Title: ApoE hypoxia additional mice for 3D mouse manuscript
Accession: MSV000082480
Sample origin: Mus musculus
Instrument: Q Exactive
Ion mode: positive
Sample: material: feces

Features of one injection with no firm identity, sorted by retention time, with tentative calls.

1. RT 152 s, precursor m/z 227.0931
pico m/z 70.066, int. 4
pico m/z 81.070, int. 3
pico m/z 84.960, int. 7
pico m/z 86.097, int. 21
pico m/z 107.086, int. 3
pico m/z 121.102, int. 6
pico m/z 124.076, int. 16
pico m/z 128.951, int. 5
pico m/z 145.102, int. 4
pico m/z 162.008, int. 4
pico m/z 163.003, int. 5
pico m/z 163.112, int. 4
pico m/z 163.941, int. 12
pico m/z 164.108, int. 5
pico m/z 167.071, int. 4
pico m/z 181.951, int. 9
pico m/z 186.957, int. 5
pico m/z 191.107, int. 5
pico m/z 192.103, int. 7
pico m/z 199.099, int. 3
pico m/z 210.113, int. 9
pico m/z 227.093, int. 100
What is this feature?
Tentative composition C12H11N4O+. The call may need more than this one scan.

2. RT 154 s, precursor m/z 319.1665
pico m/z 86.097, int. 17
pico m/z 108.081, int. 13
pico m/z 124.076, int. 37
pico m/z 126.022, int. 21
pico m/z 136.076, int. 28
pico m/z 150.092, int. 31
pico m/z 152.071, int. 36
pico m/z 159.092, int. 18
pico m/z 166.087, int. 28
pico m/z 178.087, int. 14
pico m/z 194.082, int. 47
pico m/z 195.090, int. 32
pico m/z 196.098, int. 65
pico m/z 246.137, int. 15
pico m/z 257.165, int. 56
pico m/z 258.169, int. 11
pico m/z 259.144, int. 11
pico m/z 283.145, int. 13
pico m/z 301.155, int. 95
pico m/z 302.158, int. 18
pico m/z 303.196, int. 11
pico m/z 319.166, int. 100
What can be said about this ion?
C17H23N2O4+; most likely C17H22N2O4 as [M+H]+. No structure assigned. (p = 0.89).
Peak assignments: 319.166 = C17H23N2O4+ precursor | 301.155 = C17H21N2O3+ (loss of H2O) | 283.145 = C17H19N2O2+ (loss of 2 H2O) | 259.144 = C15H19N2O2+ (loss of C2H4O2) | 257.165 = C16H21N2O+ (loss of CH2O3) | 246.137 = C14H18N2O2+• | 196.098 = C10H14NO3+ (loss of C7H9NO) | 195.090 = C10H13NO3+• | 194.082 = C10H12NO3+ (loss of C7H11NO) | 178.087 = C10H12NO2+ (loss of C7H11NO2) | 166.087 = C9H12NO2+ (loss of C8H11NO2) | 159.092 = C10H11N2+ (loss of C7H12O4) | 152.071 = C8H10NO2+ (loss of C9H13NO2) | 150.092 = C9H12NO+ (loss of C8H11NO3) | 136.076 = C8H10NO+ (loss of C9H13NO3) | 124.076 = C7H10NO+ (loss of C10H13NO3) | 108.081 = C7H10N+ | 86.097 = C5H12N+

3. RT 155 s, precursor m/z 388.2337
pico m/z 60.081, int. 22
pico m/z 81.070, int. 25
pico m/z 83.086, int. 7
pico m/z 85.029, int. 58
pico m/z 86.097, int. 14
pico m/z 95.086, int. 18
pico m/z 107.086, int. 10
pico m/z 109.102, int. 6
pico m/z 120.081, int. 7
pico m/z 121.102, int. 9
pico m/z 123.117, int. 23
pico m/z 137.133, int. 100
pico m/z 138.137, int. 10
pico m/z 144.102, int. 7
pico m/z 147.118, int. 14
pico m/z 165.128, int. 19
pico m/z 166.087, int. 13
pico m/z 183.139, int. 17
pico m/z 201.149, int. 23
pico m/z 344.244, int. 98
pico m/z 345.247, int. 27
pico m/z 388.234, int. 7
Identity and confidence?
Tentatively the lipid CAR 12:2;O3 (C19H33NO7, [M+H]+). (p = 0.51).
Peak assignments: 388.234 = C19H34NO7+ precursor | 344.244 = C18H34NO5+ (loss of CO2) | 201.149 = C11H21O3+ (loss of C8H13NO4) | 183.139 = C11H19O2+ | 166.087 = C9H12NO2+ | 165.128 = C11H17O+ | 147.118 = C11H15+ | 144.102 = C7H14NO2+ | 137.133 = C10H17+ | 123.117 = C9H15+ | 121.102 = C9H13+ | 120.081 = C8H10N+ | 109.102 = C8H13+ | 107.086 = C8H11+ | 95.086 = C7H11+ | 86.097 = C5H12N+ | 85.029 = C4H5O2+ | 83.086 = C6H11+ | 81.070 = C6H9+ | 60.081 = C3H10N+

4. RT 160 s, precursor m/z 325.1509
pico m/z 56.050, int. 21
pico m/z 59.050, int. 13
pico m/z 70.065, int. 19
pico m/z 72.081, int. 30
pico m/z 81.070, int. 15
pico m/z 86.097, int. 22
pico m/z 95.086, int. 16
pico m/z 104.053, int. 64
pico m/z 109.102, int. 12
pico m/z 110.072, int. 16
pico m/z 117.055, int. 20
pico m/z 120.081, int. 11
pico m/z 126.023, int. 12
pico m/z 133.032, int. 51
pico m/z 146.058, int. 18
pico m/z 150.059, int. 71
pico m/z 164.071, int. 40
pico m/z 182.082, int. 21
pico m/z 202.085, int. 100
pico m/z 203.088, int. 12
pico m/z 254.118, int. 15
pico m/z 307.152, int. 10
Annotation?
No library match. No confident formula. Fragments with one fitting formula: 120.081 C8H10N+, 117.055 C5H9O3+, 110.072 C5H8N3+, 109.102 C8H13+, 95.086 C7H11+, 86.097 C5H12N+, 81.070 C6H9+, 72.081 C4H10N+, 70.065 C4H8N+, 59.050 C3H7O+, 56.050 C3H6N+. Often a marker: 110.072 (histidine immonium), 86.097 (leucine or isoleucine immonium), 70.065 (proline immonium); isomers are possible.

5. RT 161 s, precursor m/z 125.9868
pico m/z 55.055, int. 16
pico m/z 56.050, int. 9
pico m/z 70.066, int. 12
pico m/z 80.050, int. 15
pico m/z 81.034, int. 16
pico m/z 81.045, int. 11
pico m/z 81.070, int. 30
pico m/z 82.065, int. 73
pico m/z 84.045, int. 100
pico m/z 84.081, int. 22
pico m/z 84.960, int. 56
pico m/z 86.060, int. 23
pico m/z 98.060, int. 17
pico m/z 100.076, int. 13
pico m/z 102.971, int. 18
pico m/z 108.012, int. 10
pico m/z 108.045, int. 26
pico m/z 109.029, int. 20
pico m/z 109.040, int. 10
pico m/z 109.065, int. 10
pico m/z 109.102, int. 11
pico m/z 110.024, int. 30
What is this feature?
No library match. No confident formula.

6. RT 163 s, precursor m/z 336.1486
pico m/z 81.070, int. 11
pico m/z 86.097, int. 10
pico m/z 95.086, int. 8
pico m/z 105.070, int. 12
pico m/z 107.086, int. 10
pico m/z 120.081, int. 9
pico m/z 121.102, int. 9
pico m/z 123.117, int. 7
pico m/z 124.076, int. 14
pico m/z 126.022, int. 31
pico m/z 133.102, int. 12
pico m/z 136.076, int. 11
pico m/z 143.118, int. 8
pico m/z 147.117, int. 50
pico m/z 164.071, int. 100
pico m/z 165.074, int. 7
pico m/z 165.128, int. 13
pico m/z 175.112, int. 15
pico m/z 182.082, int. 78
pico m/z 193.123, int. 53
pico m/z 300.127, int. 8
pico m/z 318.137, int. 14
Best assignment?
Tentatively the lipid FA 12:2;O2 amide of taurine (C14H25NO6S, [M+H]+). (p = 0.51).
Peak assignments: 318.137 = C14H24NO5S+ (loss of H2O) | 300.127 = C14H22NO4S+ (loss of 2 H2O) | 193.123 = C12H17O2+ (loss of C2H9NO4S) | 182.082 = C9H12NO3+ (loss of C5H14O3S) | 175.112 = C12H15O+ (loss of C2H11NO5S) | 165.128 = C11H17O+ (loss of C3H9NO5S) | 164.071 = C9H10NO2+ (loss of C5H16O4S) | 147.117 = C11H15+ (loss of C3H11NO6S) | 136.076 = C8H10NO+ | 133.102 = C10H13+ | 126.022 = C2H8NO3S+ | 124.076 = C7H10NO+ | 123.117 = C9H15+ | 121.102 = C9H13+ | 120.081 = C8H10N+ | 107.086 = C8H11+ | 105.070 = C8H9+ | 95.086 = C7H11+ | 86.097 = C5H12N+ | 81.070 = C6H9+

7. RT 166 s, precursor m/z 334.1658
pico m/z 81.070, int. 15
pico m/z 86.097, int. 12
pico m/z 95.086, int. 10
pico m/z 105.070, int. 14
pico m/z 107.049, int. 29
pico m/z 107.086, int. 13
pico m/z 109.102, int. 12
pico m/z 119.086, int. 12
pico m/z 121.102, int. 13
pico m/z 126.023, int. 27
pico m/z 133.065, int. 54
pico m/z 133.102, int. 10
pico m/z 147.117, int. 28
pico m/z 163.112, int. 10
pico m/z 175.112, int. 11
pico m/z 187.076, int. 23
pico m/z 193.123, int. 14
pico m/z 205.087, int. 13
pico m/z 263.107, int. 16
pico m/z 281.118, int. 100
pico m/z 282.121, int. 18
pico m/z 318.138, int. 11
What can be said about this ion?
C18H24NO5+; most likely C18H20O5 as [M+NH4]+. No structure assigned. (p = 0.87).
Ranked candidates for C18H20O5 [M+NH4]+: O=C(O)C(Cc1cccc(O)c1)C(CO)Cc1cccc(O)c1 (in silico): 0.13 | not listed: 0.87
Peak assignments: 281.118 = C18H17O3+ (loss of 2 H2O + NH3) | 263.107 = C18H15O2+ (loss of H9NO3) | 205.087 = C12H13O3+ (loss of C6H11NO2) | 193.123 = C12H17O2+ (loss of C6H7NO3) | 187.076 = C12H11O2+ (loss of C6H13NO3) | 175.112 = C12H15O+ (loss of C6H9NO4) | 163.112 = C11H15O+ (loss of C7H9NO4) | 147.117 = C11H15+ (loss of C7H9NO5) | 133.102 = C10H13+ | 133.065 = C9H9O+ | 121.102 = C9H13+ | 119.086 = C9H11+ | 109.102 = C8H13+ | 107.086 = C8H11+ | 107.049 = C7H7O+ | 105.070 = C8H9+ | 95.086 = C7H11+ | 81.070 = C6H9+

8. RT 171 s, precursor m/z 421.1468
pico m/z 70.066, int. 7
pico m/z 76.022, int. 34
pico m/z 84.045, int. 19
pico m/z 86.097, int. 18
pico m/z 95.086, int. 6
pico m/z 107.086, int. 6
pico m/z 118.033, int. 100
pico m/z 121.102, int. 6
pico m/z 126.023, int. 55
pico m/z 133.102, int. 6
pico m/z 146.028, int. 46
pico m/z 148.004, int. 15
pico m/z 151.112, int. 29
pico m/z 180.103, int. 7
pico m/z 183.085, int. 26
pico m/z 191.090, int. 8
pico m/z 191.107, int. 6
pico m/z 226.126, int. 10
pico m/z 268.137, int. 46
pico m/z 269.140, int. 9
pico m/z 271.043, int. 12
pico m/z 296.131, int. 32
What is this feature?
Tentative composition C16H25N2O11+. The call may need more than this one scan.

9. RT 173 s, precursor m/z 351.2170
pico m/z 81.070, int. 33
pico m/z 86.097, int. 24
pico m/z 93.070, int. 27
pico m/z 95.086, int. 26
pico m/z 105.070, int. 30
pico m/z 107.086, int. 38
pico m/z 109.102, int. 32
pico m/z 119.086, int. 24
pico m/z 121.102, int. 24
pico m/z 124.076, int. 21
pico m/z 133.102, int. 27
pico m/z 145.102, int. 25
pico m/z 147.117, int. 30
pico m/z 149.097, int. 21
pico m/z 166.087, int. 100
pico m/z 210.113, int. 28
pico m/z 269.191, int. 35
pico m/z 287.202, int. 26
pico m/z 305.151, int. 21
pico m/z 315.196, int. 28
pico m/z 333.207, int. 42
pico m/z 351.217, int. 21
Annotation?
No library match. No confident formula. Neutral losses: H2O to 333.207, 2 H2O to 315.196, CH2O2 + H2O to 287.202. Fragments with one fitting formula: 149.097 C10H13O+, 147.117 C11H15+, 145.102 C11H13+, 133.102 C10H13+, 124.076 C7H10NO+, 121.102 C9H13+, 119.086 C9H11+, 109.102 C8H13+, 107.086 C8H11+, 105.070 C8H9+, 95.086 C7H11+, 93.070 C7H9+, 86.097 C5H12N+, 81.070 C6H9+. Often a marker: 86.097 (leucine or isoleucine immonium); isomers are possible.

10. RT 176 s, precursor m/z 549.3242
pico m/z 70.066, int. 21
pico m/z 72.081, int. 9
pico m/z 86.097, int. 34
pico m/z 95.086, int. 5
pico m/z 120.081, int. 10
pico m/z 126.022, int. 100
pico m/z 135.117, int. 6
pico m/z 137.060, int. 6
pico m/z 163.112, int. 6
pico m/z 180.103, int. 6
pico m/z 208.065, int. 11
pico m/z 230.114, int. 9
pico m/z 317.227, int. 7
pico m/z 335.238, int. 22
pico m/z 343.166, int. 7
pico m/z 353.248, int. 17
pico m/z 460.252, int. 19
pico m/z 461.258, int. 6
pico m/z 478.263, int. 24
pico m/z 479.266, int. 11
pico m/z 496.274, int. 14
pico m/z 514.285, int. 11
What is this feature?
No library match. No confident formula. Fragments with one fitting formula: 163.112 C11H15O+, 137.060 C8H9O2+, 135.117 C10H15+, 120.081 C8H10N+, 95.086 C7H11+, 86.097 C5H12N+, 72.081 C4H10N+, 70.066 C4H8N+. Often a marker: 86.097 (leucine or isoleucine immonium), 70.066 (proline immonium); isomers are possible.

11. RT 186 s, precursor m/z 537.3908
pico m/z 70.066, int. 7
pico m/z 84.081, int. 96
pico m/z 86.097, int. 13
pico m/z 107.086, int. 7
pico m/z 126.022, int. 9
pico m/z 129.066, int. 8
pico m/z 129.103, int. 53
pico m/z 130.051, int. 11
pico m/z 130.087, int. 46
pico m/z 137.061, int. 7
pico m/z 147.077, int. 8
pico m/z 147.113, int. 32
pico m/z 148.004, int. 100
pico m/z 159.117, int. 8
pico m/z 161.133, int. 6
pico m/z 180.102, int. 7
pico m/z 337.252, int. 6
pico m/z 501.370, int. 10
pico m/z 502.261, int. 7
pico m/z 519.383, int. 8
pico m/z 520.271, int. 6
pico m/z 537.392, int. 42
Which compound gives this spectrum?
C30H53N2O6+; most likely C30H52N2O6 as [M+H]+. No structure assigned. Class: Steroids and steroid derivatives. (p = 0.95).
Ranked candidates for C30H52N2O6 [M+H]+: Lys-bMCA, CC(CCC(=O)NC(CCCCN)C(=O)O)C1CCC2C3C(O)C(O)C4CC(O)CCC4(C)C3CCC12C (in silico): 0.07 | Lys-CA, CC(CCC(=O)NC(CCCCN)C(=O)O)C1CCC2C3C(O)CC4CC(O)CCC4(C)C3CC(O)C12C: 0.05 | not listed: 0.88
Peak assignments: 537.392 = C30H53N2O6+ precursor | 501.370 = C30H49N2O4+ (loss of 2 H2O) | 180.102 = C10H14NO2+ | 161.133 = C12H17+ | 159.117 = C12H15+ | 147.113 = C6H15N2O2+ | 147.077 = C5H11N2O3+ | 137.061 = C8H9O2+ | 130.087 = C6H12NO2+ | 130.051 = C5H8NO3+ | 129.103 = C6H13N2O+ | 129.066 = C5H9N2O2+ | 107.086 = C8H11+ | 86.097 = C5H12N+ | 84.081 = C5H10N+ | 70.066 = C4H8N+

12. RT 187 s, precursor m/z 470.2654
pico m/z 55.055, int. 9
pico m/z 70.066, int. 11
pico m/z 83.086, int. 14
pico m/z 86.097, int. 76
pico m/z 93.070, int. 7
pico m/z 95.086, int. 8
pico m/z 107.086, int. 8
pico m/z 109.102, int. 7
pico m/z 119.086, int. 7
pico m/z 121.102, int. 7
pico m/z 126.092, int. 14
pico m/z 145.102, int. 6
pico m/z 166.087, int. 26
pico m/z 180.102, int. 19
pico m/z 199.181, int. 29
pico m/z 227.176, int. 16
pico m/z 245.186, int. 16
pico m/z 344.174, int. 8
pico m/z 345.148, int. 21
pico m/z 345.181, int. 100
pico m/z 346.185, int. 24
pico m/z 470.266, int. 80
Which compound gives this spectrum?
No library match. Tentative formulas, best first: C26H36N3O5+, score 0.23. Fragments with one fitting formula: 145.102 C11H13+, 126.092 C7H12NO+, 121.102 C9H13+, 119.086 C9H11+, 109.102 C8H13+, 107.086 C8H11+, 95.086 C7H11+, 93.070 C7H9+, 86.097 C5H12N+, 83.086 C6H11+, 70.066 C4H8N+, 55.055 C4H7+. Often a marker: 86.097 (leucine or isoleucine immonium); isomers are possible.

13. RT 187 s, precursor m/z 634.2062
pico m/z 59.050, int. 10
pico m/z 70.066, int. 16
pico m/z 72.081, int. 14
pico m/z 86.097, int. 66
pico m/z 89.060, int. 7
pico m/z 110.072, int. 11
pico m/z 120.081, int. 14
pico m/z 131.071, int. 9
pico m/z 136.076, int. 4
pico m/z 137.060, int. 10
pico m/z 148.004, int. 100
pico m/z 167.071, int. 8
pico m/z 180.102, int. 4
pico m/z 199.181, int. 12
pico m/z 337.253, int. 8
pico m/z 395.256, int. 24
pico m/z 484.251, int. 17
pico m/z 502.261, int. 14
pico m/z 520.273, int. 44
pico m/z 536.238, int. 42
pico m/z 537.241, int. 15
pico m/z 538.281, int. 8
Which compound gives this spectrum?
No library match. No confident formula. Fragments with one fitting formula: 137.060 C8H9O2+, 131.071 C6H11O3+, 120.081 C8H10N+, 110.072 C5H8N3+, 89.060 C4H9O2+, 86.097 C5H12N+, 72.081 C4H10N+, 70.066 C4H8N+, 59.050 C3H7O+. Often a marker: 86.097 (leucine or isoleucine immonium), 70.066 (proline immonium); isomers are possible.

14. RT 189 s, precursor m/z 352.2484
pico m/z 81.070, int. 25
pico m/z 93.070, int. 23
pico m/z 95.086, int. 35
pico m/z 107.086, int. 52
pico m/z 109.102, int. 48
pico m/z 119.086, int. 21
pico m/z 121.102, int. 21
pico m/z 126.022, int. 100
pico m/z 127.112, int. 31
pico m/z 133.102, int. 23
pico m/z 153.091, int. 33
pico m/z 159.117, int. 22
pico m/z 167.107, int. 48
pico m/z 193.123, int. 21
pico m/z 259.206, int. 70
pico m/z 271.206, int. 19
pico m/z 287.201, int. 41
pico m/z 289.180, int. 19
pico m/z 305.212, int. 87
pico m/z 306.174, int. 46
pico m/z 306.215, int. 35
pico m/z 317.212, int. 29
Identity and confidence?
C20H34NO4+; most likely C20H30O4 as [M+NH4]+. No structure assigned. (p = 0.93).
Ranked candidates for C20H30O4 [M+NH4]+: 9,13-Epidioxy-8(14)-abieten-18-oic acid, CC(C)C12C=C3CCC4C(C)(C(=O)O)CCCC4(C)C3(CC1)OO2: 0.14 | not listed: 0.86
Peak assignments: 317.212 = C20H29O3+ (loss of H2O + NH3) | 305.212 = C19H29O3+ (loss of CH5NO) | 289.180 = C18H25O3+ (loss of C2H9NO) | 287.201 = C19H27O2+ (loss of CH7NO2) | 271.206 = C19H27O+ (loss of CH7NO3) | 259.206 = C18H27O+ (loss of C2H7NO3) | 193.123 = C12H17O2+ (loss of C8H17NO2) | 167.107 = C10H15O2+ (loss of C10H19NO2) | 159.117 = C12H15+ (loss of C8H19NO4) | 153.091 = C9H13O2+ (loss of C11H21NO2) | 133.102 = C10H13+ | 127.112 = C8H15O+ | 121.102 = C9H13+ | 119.086 = C9H11+ | 109.102 = C8H13+ | 107.086 = C8H11+ | 95.086 = C7H11+ | 93.070 = C7H9+ | 81.070 = C6H9+

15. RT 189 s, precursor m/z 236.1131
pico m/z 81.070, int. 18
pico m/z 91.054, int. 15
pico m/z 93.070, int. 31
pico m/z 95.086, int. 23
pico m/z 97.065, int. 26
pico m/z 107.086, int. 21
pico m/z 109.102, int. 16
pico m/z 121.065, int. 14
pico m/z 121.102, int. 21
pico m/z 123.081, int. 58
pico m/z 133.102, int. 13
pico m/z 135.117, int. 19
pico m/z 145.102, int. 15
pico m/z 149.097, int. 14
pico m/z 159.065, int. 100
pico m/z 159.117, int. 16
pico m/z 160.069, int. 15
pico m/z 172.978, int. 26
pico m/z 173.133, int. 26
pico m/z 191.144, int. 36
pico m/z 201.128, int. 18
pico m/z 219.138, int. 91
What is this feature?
Tentative composition C9H18NO6+. This scan alone may not settle the call.

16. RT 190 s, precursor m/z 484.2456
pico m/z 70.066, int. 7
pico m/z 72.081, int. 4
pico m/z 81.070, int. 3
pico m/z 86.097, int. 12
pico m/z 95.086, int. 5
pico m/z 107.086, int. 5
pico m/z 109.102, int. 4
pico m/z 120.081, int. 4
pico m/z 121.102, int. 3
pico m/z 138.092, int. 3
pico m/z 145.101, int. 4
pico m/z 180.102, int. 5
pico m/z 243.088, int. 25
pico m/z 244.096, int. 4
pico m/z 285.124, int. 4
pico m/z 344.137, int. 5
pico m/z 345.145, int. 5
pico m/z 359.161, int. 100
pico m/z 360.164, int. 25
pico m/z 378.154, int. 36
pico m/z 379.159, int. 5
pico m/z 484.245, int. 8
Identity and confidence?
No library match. No confident formula. Fragments with one fitting formula: 95.086 C7H11+, 86.097 C5H12N+, 70.066 C4H8N+.

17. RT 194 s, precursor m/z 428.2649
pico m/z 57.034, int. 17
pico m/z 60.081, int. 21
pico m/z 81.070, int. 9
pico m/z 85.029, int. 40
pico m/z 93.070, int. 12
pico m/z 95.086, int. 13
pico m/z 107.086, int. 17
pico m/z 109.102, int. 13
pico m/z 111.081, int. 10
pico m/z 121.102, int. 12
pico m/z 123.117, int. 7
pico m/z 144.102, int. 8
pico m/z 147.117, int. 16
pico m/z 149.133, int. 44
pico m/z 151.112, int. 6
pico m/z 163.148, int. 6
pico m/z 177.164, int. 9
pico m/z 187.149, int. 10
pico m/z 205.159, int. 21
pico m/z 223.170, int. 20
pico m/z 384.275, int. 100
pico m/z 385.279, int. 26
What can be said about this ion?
The ion is C22H38NO7+. This scan alone may not settle the call. (p = 0.97).
Peak assignments: 384.275 = C21H38NO5+ (loss of CO2) | 223.170 = C14H23O2+ | 205.159 = C14H21O+ | 187.149 = C14H19+ | 177.164 = C13H21+ | 163.148 = C12H19+ | 151.112 = C10H15O+ | 149.133 = C11H17+ | 147.117 = C11H15+ | 123.117 = C9H15+ | 121.102 = C9H13+ | 111.081 = C7H11O+ | 109.102 = C8H13+ | 107.086 = C8H11+ | 95.086 = C7H11+ | 93.070 = C7H9+ | 85.029 = C4H5O2+ | 81.070 = C6H9+ | 57.034 = C3H5O+

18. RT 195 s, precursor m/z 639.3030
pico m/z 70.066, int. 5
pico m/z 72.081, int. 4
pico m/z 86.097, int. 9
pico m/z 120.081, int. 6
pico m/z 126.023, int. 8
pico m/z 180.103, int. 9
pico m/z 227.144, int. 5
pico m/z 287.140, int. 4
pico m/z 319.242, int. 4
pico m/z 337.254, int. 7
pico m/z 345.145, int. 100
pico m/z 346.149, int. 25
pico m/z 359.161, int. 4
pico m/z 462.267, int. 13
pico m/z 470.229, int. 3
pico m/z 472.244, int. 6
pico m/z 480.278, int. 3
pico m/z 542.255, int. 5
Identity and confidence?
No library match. No confident formula. Fragments with one fitting formula: 120.081 C8H10N+, 86.097 C5H12N+, 70.066 C4H8N+.

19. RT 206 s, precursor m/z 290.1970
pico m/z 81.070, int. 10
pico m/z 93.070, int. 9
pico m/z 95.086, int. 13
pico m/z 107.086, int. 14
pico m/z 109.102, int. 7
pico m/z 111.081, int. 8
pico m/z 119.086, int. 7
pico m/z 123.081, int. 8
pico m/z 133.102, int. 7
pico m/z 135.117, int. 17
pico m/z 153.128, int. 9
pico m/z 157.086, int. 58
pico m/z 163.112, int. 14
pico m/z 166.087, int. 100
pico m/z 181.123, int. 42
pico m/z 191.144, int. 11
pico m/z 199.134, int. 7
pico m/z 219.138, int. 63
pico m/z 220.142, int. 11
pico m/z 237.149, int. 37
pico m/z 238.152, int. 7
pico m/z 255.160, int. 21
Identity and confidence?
C14H28NO5+; most likely C14H24O5 as [M+NH4]+. No structure assigned. (p = 0.93).
Peak assignments: 255.160 = C14H23O4+ (loss of H2O + NH3) | 237.149 = C14H21O3+ (loss of 2 H2O + NH3) | 219.138 = C14H19O2+ (loss of H9NO3) | 199.134 = C11H19O3+ (loss of C3H9NO2) | 191.144 = C13H19O+ (loss of CH9NO4) | 181.123 = C11H17O2+ (loss of C3H11NO3) | 163.112 = C11H15O+ (loss of C3H13NO4) | 157.086 = C8H13O3+ (loss of C6H15NO2) | 153.128 = C10H17O+ (loss of C4H11NO4) | 135.117 = C10H15+ (loss of C4H13NO5) | 133.102 = C10H13+ (loss of C4H15NO5) | 123.081 = C8H11O+ (loss of C6H17NO4) | 119.086 = C9H11+ (loss of C5H17NO5) | 111.081 = C7H11O+ (loss of C7H17NO4) | 109.102 = C8H13+ (loss of C6H15NO5) | 107.086 = C8H11+ (loss of C6H17NO5) | 95.086 = C7H11+ (loss of C7H17NO5) | 93.070 = C7H9+ (loss of C7H19NO5) | 81.070 = C6H9+

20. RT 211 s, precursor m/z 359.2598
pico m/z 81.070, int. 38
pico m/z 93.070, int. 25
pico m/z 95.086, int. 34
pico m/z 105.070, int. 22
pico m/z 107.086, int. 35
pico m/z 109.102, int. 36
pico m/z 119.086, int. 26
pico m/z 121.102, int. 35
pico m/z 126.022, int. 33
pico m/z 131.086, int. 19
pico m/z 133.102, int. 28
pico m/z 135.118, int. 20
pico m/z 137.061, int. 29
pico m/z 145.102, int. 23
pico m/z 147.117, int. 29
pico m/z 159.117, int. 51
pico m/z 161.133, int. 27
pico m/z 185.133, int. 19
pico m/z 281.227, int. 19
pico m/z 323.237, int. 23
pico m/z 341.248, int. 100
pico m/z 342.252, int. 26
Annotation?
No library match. No confident formula. Fragments with one fitting formula: 161.133 C12H17+, 159.117 C12H15+, 147.117 C11H15+, 145.102 C11H13+, 137.061 C8H9O2+, 135.118 C10H15+, 133.102 C10H13+, 131.086 C10H11+, 121.102 C9H13+, 119.086 C9H11+, 109.102 C8H13+, 107.086 C8H11+, 105.070 C8H9+, 95.086 C7H11+, 93.070 C7H9+, 81.070 C6H9+.

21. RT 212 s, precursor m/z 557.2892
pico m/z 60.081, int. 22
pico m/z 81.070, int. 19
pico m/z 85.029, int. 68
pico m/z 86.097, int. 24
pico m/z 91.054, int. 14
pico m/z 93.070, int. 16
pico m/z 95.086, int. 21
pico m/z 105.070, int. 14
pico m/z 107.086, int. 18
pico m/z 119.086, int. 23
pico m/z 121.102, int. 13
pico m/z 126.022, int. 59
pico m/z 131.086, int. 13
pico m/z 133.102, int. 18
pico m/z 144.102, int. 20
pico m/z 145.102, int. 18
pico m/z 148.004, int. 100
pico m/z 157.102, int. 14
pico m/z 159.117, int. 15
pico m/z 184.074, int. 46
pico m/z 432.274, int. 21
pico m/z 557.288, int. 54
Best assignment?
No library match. No confident formula. Fragments with one fitting formula: 159.117 C12H15+, 157.102 C12H13+, 145.102 C11H13+, 144.102 C7H14NO2+, 133.102 C10H13+, 131.086 C10H11+, 121.102 C9H13+, 119.086 C9H11+, 107.086 C8H11+, 105.070 C8H9+, 95.086 C7H11+, 93.070 C7H9+, 91.054 C7H7+, 86.097 C5H12N+, 85.029 C4H5O2+, 81.070 C6H9+, 60.081 C3H10N+. Often a marker: 85.029 (the acylcarnitine marker); isomers are possible.

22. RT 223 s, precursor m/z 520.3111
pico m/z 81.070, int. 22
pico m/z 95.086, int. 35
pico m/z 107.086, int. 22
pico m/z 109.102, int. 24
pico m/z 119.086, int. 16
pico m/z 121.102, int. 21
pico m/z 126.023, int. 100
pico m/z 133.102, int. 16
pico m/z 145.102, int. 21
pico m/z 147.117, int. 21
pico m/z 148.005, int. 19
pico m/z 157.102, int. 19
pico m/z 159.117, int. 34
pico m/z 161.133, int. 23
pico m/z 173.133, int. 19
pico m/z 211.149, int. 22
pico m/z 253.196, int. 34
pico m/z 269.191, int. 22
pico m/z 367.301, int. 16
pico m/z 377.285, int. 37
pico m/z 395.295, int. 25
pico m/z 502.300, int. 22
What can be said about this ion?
Tentative composition C25H46NO10+. The call may need more than this one scan. (p = 0.54).
Peak assignments: 269.191 = C19H25O+ | 253.196 = C19H25+ | 211.149 = C16H19+ | 173.133 = C13H17+ | 161.133 = C12H17+ | 159.117 = C12H15+ | 157.102 = C12H13+ | 147.117 = C11H15+ | 145.102 = C11H13+ | 133.102 = C10H13+ | 121.102 = C9H13+ | 119.086 = C9H11+ | 109.102 = C8H13+ | 107.086 = C8H11+ | 95.086 = C7H11+ | 81.070 = C6H9+
